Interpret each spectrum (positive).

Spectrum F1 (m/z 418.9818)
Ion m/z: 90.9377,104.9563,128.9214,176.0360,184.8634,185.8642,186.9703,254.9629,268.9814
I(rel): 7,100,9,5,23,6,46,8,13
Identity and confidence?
Reads as inorganic or metal-containing ion. (p = 0.80). It comes off at 384 s.

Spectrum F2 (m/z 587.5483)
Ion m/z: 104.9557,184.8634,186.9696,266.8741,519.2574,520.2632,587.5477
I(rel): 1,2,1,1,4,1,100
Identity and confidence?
Reads as inorganic or metal-containing ion. This scan alone may not settle the call. (p = 0.78). It comes off at 431 s.

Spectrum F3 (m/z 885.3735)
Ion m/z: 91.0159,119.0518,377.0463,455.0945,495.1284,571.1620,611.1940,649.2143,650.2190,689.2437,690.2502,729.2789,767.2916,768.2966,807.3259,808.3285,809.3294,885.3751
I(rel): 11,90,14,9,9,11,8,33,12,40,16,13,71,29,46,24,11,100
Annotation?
Mass differences fit C6H6 to 807.3259. Ion formula probably C42H61O20+. Another ion of the same compound would help confirm this. (p = 0.69). It comes off at 394 s.

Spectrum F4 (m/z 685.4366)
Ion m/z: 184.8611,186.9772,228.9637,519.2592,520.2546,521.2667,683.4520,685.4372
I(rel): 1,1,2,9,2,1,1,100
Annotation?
Ion formula probably C42H63NaO4P+. Another ion of the same compound would help confirm this. It comes off at 396 s.

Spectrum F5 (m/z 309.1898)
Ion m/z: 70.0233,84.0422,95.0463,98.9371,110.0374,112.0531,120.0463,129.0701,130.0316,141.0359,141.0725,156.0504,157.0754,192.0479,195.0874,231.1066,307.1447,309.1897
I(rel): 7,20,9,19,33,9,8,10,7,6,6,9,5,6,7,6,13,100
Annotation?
No formula scored well. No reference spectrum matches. It comes off at 237 s.

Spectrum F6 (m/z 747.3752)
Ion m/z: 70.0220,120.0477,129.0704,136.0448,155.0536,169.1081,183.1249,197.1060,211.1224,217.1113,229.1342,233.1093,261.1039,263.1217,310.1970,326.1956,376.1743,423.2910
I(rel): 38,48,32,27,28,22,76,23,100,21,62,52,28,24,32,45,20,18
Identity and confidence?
Fragments with one fitting formula: 169.1081 C7H13N4O+. No formula scored well. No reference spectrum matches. It comes off at 211 s.

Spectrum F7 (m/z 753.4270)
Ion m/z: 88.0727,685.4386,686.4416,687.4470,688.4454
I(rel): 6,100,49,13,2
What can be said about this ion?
Candidate ion formulas, none certain: C40H67O9P2+ (score 0.12, explains 86%). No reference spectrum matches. It comes off at 502 s.

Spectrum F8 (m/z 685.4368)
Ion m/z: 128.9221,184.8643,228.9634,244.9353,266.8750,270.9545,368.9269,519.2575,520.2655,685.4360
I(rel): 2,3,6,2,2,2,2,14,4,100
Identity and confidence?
Ion formula probably C42H63NaO4P+. Another ion of the same compound would help confirm this. It comes off at 390 s.

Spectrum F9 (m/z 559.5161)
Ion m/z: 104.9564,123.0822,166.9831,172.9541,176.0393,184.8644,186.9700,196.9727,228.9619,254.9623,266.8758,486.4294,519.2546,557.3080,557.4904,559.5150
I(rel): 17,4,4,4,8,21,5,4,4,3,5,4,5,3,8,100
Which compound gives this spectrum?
Reads as inorganic or metal-containing ion. (p = 0.80). It comes off at 449 s.

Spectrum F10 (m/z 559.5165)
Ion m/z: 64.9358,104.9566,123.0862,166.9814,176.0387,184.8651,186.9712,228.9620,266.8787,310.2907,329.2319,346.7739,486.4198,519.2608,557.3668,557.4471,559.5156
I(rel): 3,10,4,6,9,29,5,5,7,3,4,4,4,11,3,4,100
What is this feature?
Reads as inorganic or metal-containing ion. This scan alone may not settle the call. (p = 0.78). It comes off at 446 s.

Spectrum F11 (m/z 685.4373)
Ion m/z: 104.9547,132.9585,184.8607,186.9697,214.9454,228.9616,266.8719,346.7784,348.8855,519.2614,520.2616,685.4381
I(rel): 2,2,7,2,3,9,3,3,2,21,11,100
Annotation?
Ion formula C42H63NaO4P+; adduct and structure open. Another ion of the same compound would help confirm this. It comes off at 389 s.

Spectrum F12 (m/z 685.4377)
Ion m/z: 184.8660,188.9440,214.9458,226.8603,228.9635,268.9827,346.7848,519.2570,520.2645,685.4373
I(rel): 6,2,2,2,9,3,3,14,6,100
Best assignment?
Ion formula C42H63NaO4P+; adduct and structure open. Another ion of the same compound would help confirm this. It comes off at 386 s.

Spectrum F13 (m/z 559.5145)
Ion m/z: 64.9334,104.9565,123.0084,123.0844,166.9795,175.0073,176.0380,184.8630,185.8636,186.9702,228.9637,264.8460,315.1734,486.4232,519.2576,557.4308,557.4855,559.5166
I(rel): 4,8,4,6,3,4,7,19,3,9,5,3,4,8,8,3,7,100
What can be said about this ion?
Reads as inorganic or metal-containing ion. This scan alone may not settle the call. (p = 0.77). It comes off at 456 s.

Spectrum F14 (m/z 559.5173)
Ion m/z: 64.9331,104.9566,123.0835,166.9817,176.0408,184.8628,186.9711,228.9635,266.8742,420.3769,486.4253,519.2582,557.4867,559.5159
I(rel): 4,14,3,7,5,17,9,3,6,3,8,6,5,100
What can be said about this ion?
Reads as inorganic or metal-containing ion. This scan alone may not settle the call. (p = 0.76). It comes off at 457 s.

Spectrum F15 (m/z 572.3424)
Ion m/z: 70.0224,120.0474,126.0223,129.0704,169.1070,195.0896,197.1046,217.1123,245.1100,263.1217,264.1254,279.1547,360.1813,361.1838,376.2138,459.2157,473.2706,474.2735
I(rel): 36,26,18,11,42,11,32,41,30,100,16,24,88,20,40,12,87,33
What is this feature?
No formula scored well. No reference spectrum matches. It comes off at 196 s.

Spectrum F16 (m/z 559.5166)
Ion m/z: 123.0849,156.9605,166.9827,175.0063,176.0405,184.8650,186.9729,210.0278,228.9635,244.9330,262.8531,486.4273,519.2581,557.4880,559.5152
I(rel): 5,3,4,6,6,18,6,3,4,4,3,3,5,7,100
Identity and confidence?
Reads as inorganic or metal-containing ion. This scan alone may not settle the call. (p = 0.78). It comes off at 452 s.

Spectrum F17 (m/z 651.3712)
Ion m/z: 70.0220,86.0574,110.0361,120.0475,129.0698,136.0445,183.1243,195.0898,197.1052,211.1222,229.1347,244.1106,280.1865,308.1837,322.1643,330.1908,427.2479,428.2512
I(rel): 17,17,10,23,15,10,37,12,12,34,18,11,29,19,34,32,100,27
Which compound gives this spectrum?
No formula scored well. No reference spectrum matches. It comes off at 190 s.

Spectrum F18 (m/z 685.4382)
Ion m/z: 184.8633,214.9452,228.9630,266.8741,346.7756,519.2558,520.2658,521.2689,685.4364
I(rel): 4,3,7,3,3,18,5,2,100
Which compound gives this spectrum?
Ion formula C42H63NaO4P+; adduct and structure open. Another ion of the same compound would help confirm this. It comes off at 387 s.

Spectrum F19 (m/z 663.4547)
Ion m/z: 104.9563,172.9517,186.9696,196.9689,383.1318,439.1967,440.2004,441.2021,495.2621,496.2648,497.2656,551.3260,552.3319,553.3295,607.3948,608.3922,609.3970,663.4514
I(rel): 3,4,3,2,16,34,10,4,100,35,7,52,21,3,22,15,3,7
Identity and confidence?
Ion formula probably C42H64O4P+. This spectrum alone may not be enough to confirm it. It comes off at 502 s.

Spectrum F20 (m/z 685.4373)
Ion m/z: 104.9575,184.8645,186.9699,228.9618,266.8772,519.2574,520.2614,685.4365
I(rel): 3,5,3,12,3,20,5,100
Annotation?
Ion formula C42H63NaO4P+; adduct and structure open. Another ion of the same compound would help confirm this. It comes off at 384 s.

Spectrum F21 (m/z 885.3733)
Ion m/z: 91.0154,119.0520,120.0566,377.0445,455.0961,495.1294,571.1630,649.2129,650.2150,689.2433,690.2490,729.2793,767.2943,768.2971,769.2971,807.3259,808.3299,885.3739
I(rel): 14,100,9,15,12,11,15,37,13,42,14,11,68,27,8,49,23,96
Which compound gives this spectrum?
Mass differences fit C6H6 to 807.3259. Ion formula probably C42H61O20+. Another ion of the same compound would help confirm this. (p = 0.66). It comes off at 396 s.

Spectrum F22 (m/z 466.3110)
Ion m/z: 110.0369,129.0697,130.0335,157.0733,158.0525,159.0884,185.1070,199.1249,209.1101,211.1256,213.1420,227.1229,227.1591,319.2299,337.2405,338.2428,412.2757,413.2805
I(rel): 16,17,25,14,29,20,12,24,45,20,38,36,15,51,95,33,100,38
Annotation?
No formula scored well. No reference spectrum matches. It comes off at 230 s.

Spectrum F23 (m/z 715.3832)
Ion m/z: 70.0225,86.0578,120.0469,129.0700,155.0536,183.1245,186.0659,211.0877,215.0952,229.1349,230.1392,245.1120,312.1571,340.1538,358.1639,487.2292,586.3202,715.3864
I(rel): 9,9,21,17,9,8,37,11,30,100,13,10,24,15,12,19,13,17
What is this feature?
No formula scored well. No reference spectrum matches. It comes off at 224 s.

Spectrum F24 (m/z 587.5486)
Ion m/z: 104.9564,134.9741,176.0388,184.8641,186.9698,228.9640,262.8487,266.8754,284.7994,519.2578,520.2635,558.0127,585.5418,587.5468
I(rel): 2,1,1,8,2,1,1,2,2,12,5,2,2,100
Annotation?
Reads as inorganic or metal-containing ion. This scan alone may not settle the call. (p = 0.78). It comes off at 415 s.

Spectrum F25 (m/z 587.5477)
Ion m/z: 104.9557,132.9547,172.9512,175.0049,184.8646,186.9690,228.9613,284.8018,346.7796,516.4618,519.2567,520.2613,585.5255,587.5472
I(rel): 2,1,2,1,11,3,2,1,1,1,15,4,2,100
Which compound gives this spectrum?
Reads as inorganic or metal-containing ion. This scan alone may not settle the call. (p = 0.78). It comes off at 416 s.

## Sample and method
Sample origin: Paenibacillus
Mass spectrometer: impact HD
Sample metadata: medium: Nutrient Broth; material: bacterial culture extract; treatment: coffee extract; time: 96 h
Data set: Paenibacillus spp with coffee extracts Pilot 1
